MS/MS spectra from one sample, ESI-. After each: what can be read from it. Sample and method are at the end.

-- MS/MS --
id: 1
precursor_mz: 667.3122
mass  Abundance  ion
59.014  2
61.988  8
69.944  2
99.045  100  C5H7O2-
100.049  2
123.045  2
133.066  5  C9H9O-
135.081  1
137.097  4  C9H13O-
161.097  2
173.097  2
187.113  2
213.092  2
361.180  3
391.190  4
409.203  3
427.212  13
428.218  1
445.223  6
491.244  4  C30H35O6- loss of C7H12O5
509.254  22  C30H37O7- loss of C7H10O4
510.258  2
541.282  2
591.296  23
592.301  4
623.322  7
624.326  1
667.312  45  C37H47O11- precursor
Annotation: Ion formula probably C37H47O11-. Energy setting: 27.5.

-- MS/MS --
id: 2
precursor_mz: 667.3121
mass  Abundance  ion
59.014  100  C2H3O2-
61.988  14
79.055  1
83.050  1
85.029  7  C4H5O2-
88.988  4  C2HO4-
93.034  1
99.045  36  C5H7O2-
121.030  76  C7H5O2-
123.045  1
133.066  1
135.045  4  C8H7O2-
147.045  1
531.240  2
543.259  2
547.268  7
549.249  6  C32H37O8- loss of C5H10O3
565.280  2
573.248  1
585.269  1
589.280  39
590.284  5
591.260  11  C34H39O9- loss of C3H8O2
592.263  2
593.239  5
605.159  7
635.252  15
636.254  2
Annotation: Ion formula probably C37H47O11-. Energy setting: 27.5.

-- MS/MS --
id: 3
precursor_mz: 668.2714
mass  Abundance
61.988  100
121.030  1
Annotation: Ion formula probably C35H42NO12-. Energy setting: 27.5.

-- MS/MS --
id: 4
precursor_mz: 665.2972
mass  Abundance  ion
59.014  100  C2H3O2-
61.988  5
99.045  2
121.030  6  C7H5O2-
147.045  2
563.264  4
Annotation: Ion C37H45O11-, likely [M-H]- of C37H46O11; structure open. Energy setting: 27.5.

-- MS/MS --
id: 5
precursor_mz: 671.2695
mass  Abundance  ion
59.014  87  C2H3O2-
60.993  7  CHO3-
61.988  100
81.035  4
83.050  4
85.030  87  C4H5O2-
88.004  5
88.988  37  C2HO4-
89.024  21  C3H5O3-
97.029  3
99.045  10  C5H7O2-
121.030  7  C7H5O2-
122.037  4
133.066  4
135.045  3
207.102  5
209.118  11  C12H17O3-
467.204  3
485.221  5
535.232  6
543.259  10
553.243  8
567.260  3
585.269  5
595.254  7
627.279  18
639.244  5
671.266  31  C35H43O13- precursor
Annotation: The ion is C35H43O13-. Energy setting: 27.5.

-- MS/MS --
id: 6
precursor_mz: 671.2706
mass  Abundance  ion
59.014  87  C2H3O2-
61.988  2
81.034  4
83.050  4
85.029  100  C4H5O2-
97.029  3
99.045  11  C5H7O2-
107.050  2
111.045  2
133.066  5  C9H9O-
135.045  3
161.097  2
213.091  3
407.181  2
425.195  3
467.205  3
485.215  4
493.220  2
511.235  3
535.233  7
543.259  13
553.244  6
567.258  2
585.270  4
595.261  5
627.281  19
628.286  4
671.267  32  C35H43O13- precursor
Annotation: Ion C35H43O13-, likely [M-H]- of C35H44O13; structure open. Energy setting: 27.5.

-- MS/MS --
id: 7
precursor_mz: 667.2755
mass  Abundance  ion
59.014  31  C2H3O2-
61.988  58
71.014  5  C3H3O2-
72.993  65  C2HO3-
83.050  3
85.030  5  C4H5O2-
99.045  5  C5H7O2-
111.045  4
121.030  100  C7H5O2-
122.033  3
133.066  2
145.029  2
147.045  17  C9H7O2-
187.113  2
531.238  12
549.249  17
573.249  10
591.260  25  C34H39O9- loss of C2H4O3
592.260  3
593.237  14
605.274  5
607.254  5
623.288  2
629.258  3
635.249  44
636.252  7
649.264  2
667.271  19  C36H43O12- precursor
Annotation: Ion formula probably C36H43O12-. Energy setting: 27.5.

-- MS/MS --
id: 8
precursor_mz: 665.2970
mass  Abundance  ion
59.014  100  C2H3O2-
61.988  65
71.014  2
75.009  2
85.030  2
99.009  4  C4H3O3-
99.045  11  C5H7O2-
103.055  1
119.050  2
121.030  6  C7H5O2-
133.066  4
135.046  1
147.045  45  C9H7O2-
148.049  2
389.126  2
427.214  2
459.167  3
475.197  3
503.192  20  C26H31O10- loss of C11H14O
504.199  2
505.320  1
557.254  12
558.260  1
563.270  2
589.284  3
605.317  3
633.272  3
665.295  18  C37H45O11- precursor
Annotation: Ion formula probably C37H45O11-. Energy setting: 27.5.

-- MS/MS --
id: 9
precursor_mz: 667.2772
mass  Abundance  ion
59.014  42  C2H3O2-
61.988  10
71.014  3
72.993  4
85.029  4
87.045  3
99.009  6  C4H3O3-
103.056  2
111.045  3
119.050  3
121.030  9  C7H5O2-
121.066  2
123.045  2
127.040  2
147.045  100  C9H7O2-
148.048  4
149.061  3
193.051  5  C10H9O4-
211.061  2
415.174  4
441.191  4
459.202  4
477.214  3
545.205  4
589.247  5  C34H37O9- loss of C2H6O3
607.255  39  C34H39O10- loss of C2H4O2
608.256  6
631.275  2
Annotation: Ion formula probably C36H43O12-. Energy setting: 27.5.

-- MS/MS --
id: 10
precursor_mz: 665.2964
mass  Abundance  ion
59.014  62  C2H3O2-
61.988  4
99.009  1
121.030  100  C7H5O2-
122.033  3
135.045  1
147.045  6  C9H7O2-
543.225  1
561.249  2
587.265  2
589.245  2
605.276  6  C35H41O9- loss of C2H4O2
606.277  1
621.272  2
633.234  4
Annotation: Ion formula probably C37H45O11-. Energy setting: 27.5.

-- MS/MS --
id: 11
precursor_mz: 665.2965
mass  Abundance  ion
59.014  100  C2H3O2-
61.988  51
71.014  2
73.029  2
75.009  3
83.050  2
85.029  7  C4H5O2-
93.035  3
99.009  4
99.045  75  C5H7O2-
121.029  18  C7H5O2-
133.066  5  C9H9O-
137.024  2
147.045  52  C9H7O2-
148.048  3
161.097  2
427.216  5
459.164  1
503.189  9
505.317  4
521.253  4
539.244  2
547.327  2
557.254  19  C34H37O7- loss of C3H8O4
558.256  3
589.285  5
633.262  7
665.296  36  C37H45O11- precursor
Annotation: Ion formula probably C37H45O11-. Energy setting: 27.5.

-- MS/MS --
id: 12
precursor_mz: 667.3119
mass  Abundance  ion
59.014  1
61.988  2
97.030  1
99.045  100  C5H7O2-
100.049  2
121.030  4  C7H5O2-
123.045  2
133.066  4  C9H9O-
137.097  6  C9H13O-
161.098  2
173.097  2
187.113  2
213.092  2
361.180  3
391.190  5
409.202  3
427.212  16
445.223  9  C25H33O7-
491.244  5  C30H35O6- loss of C7H12O5
509.254  27  C30H37O7- loss of C7H10O4
510.260  2
541.279  3
547.270  2
585.272  1
591.296  27  C35H43O8- loss of C2H4O3
592.299  3
623.322  8  C36H47O9- loss of CO2
667.312  56  C37H47O11- precursor
Annotation: Ion formula probably C37H47O11-. Energy setting: 27.5.

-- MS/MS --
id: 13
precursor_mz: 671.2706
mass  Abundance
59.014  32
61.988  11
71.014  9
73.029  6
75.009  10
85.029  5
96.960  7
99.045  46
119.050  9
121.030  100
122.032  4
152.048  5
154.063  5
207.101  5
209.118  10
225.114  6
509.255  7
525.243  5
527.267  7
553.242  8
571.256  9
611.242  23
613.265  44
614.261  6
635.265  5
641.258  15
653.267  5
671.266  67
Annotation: Fragments with one fitting formula: 119.050 C8H7O-, 99.045 C5H7O2-, 75.009 C2H3O3-, 73.029 C3H5O2-, 71.014 C3H3O2-, 59.014 C2H3O2-. Energy setting: 27.5.

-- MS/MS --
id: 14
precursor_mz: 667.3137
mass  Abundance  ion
59.014  6  C2H3O2-
61.988  6
69.926  4
98.001  1
99.045  100  C5H7O2-
100.049  2
107.051  2
121.030  27  C7H5O2-
121.066  2
122.033  7
123.035  2
123.045  2
137.097  5  C9H13O-
175.040  1
187.113  2
371.188  1
409.202  1
427.213  9  C25H31O6-
445.223  6
509.254  30
510.258  4
581.272  1
585.276  2
591.298  13  C35H43O8- loss of C2H4O3
592.303  2
623.324  5  C36H47O9- loss of CO2
635.294  5
667.316  33  C37H47O11- precursor
Annotation: Ion formula probably C37H47O11-. Energy setting: 27.5.

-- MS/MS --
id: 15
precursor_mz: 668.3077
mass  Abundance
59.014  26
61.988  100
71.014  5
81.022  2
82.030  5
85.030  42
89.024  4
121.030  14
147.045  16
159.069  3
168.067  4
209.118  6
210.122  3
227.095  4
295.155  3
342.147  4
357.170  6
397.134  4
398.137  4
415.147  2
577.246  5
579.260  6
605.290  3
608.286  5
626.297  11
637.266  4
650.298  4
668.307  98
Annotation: Precursor loses C2H2O to 626.297. Fragments with one fitting formula: 85.030 C4H5O2-, 71.014 C3H3O2-, 59.014 C2H3O2-. Energy setting: 27.5.

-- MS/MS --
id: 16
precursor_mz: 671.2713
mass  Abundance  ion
59.014  100  C2H3O2-
61.988  4
71.014  2
79.055  2
83.050  4  C5H7O-
85.030  19  C4H5O2-
99.045  5  C5H7O2-
107.050  3
109.066  2
111.045  5  C6H7O2-
122.038  10
123.045  2
135.045  5  C8H7O2-
189.092  2
207.102  2
209.118  4
509.250  3
525.246  3
535.233  6
553.243  10
567.262  9  C32H39O9- loss of C3H4O4
585.270  4
595.254  17
596.255  3
627.276  3
639.245  9  C34H39O12- loss of CH4O
640.240  2
671.267  27  C35H43O13- precursor
Annotation: Ion C35H43O13-, likely [M-H]- of C35H44O13; structure open. Energy setting: 27.5.

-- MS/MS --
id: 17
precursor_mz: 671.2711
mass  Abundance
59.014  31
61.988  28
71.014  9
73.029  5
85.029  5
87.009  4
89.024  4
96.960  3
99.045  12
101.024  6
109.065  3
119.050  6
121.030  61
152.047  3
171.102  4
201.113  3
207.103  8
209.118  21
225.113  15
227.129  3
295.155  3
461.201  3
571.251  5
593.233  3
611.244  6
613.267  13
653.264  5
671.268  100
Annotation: Tentative formulas, best first: C36H39N4O9-, score 0.11. Fragments with one fitting formula: 152.047 C6H6N3O2-, 101.024 C4H5O3-, 99.045 C5H7O2-, 89.024 C3H5O3-, 87.009 C3H3O3-, 85.029 C4H5O2-, 73.029 C3H5O2-, 71.014 C3H3O2-, 59.014 C2H3O2-. Energy setting: 27.5.

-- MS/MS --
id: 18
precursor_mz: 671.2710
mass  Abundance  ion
59.014  23  C2H3O2-
60.993  17  CHO3-
61.988  9
87.009  2
88.004  2
88.988  100  C2HO4-
89.024  25  C3H5O3-
99.045  3
209.119  2
225.112  1
639.245  2
Annotation: Ion formula probably C35H43O13-. Energy setting: 27.5.

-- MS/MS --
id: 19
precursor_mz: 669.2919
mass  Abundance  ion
59.014  100  C2H3O2-
61.988  3
78.959  1
85.029  21  C4H5O2-
99.045  18  C5H7O2-
101.061  6  C5H9O2-
147.045  17  C9H7O2-
227.109  1
427.213  1
437.199  1
463.214  1
509.257  1
523.237  2
541.278  2
587.265  6
593.314  1
625.341  2
Annotation: Ion formula probably C36H45O12-. Energy setting: 27.5.
Chance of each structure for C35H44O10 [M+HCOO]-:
  0.17 C=C1C(OC(=O)C=Cc2ccccc2)CC(OC(C)=O)C2(C)C1CC1(C(C)(C)O)CC(OC(C)=O)C(C)=C1C(O)C2OC(C)=O
  0.83 something else

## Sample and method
Species named by the depositors: Melia azedarach
Mass spectrometer: Q Exactive
Dataset: Reference metabolome of Melia azedarach, several tissues, redundant spectra removed
